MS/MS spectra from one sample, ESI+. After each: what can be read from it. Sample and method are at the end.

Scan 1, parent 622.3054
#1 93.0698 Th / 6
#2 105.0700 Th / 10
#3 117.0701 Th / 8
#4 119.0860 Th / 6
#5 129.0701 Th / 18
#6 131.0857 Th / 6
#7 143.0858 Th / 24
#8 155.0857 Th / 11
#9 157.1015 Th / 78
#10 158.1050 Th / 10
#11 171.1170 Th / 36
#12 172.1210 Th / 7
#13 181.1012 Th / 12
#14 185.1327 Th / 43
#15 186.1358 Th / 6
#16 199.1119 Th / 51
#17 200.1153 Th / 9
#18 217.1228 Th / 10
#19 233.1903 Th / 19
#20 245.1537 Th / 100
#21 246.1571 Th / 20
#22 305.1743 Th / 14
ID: Ion formula probably C28H48NO14+. This scan alone may not settle the call. Observed at 4.8 min.
Peak formulas, by exact mass: 305.1743: C18H25O4+ | 245.1537: C16H21O2+ | 233.1903: C16H25O+ | 217.1228: C14H17O2+ | 199.1119: C14H15O+ | 185.1327: C14H17+ | 181.1012: C14H13+ | 171.1170: C13H15+ | 157.1015: C12H13+ | 155.0857: C12H11+ | 143.0858: C11H11+ | 131.0857: C10H11+ | 129.0701: C10H9+ | 119.0860: C9H11+ | 117.0701: C9H9+ | 105.0700: C8H9+ | 93.0698: C7H9+

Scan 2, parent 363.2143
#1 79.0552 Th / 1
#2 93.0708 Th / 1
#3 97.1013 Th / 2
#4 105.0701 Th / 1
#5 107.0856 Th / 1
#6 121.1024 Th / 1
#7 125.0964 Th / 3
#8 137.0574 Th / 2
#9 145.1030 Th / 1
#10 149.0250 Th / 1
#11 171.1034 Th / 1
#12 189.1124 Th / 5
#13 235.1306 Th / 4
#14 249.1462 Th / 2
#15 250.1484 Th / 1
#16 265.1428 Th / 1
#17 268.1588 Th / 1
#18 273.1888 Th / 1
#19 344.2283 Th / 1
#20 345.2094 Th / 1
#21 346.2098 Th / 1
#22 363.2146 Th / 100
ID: Ion formula probably C19H32NaO5+. Observed at 4.8 min.
Peak formulas, by exact mass: 363.2146: C19H32NaO5+ (precursor) | 346.2098: C19H31NaO4+• | 249.1462: C13H22NaO3+ | 235.1306: C12H20NaO3+ | 189.1124: C9H17O4+ | 137.0574: C6H10NaO2+ | 125.0964: C8H13O+ | 107.0856: C8H11+ | 105.0701: C8H9+ | 97.1013: C7H13+ | 93.0708: C7H9+ | 79.0552: C6H7+

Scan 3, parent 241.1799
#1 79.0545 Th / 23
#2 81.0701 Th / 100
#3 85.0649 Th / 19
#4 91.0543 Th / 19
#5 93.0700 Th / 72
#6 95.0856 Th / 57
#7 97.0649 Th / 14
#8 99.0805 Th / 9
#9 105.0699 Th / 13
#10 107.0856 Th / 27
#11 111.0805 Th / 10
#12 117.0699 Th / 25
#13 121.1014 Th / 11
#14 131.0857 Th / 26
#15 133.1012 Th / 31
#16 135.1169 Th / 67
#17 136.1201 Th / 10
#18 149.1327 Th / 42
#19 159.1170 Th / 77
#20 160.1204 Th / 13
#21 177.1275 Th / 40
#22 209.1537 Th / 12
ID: A weak lead: FA 12:2;O ethyl ester, C14H24O3, [M+H]+. Observed at 4.8 min.
Peak formulas, by exact mass: 209.1537: C13H21O2+ | 177.1275: C12H17O+ | 159.1170: C12H15+ | 149.1327: C11H17+ | 135.1169: C10H15+ | 131.0857: C10H11+ | 121.1014: C9H13+ | 117.0699: C9H9+ | 111.0805: C7H11O+ | 107.0856: C8H11+ | 105.0699: C8H9+ | 99.0805: C6H11O+ | 97.0649: C6H9O+ | 95.0856: C7H11+ | 93.0700: C7H9+ | 91.0543: C7H7+ | 85.0649: C5H9O+ | 81.0701: C6H9+ | 79.0545: C6H7+

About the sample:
Organism or sample type: Zea mays
MS platform: Q-Exactive
Preparation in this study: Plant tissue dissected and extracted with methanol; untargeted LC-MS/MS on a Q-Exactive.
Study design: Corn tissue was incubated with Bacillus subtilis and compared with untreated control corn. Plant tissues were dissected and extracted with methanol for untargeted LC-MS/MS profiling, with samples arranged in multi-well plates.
Material: corn plant tissue
Treatment: untreated control
Extract: methanol
Study: Corn-Bacillus Interaction V
